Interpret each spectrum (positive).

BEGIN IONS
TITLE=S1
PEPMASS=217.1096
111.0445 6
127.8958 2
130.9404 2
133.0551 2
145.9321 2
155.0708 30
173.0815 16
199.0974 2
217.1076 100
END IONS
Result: Small ions: 173.0815 C8H13O4+. RT 50 s.

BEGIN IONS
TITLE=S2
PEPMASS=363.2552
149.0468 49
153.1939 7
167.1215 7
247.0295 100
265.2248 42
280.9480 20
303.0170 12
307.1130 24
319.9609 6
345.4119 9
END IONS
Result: Best ion formula, uncertain: C22H35O4+. This scan alone may not settle the call. Some main peaks are unassigned, so the spectrum may be mixed. RT 43 s.

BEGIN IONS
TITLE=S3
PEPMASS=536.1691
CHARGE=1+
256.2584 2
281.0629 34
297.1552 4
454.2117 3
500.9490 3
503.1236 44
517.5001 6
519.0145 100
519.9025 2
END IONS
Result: Reads as siloxane background ion. This scan alone may not settle the call. (p = 0.87). RT 53 s.

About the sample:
Source: Homo sapiens
MS platform: LTQ Orbitrap Velos
Preparation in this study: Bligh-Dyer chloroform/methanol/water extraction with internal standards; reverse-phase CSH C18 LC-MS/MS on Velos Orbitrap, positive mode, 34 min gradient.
Strain: HEK293T
Time: 48 h
Treatment: viral protein NSP13 plasmid
Material: cells
Data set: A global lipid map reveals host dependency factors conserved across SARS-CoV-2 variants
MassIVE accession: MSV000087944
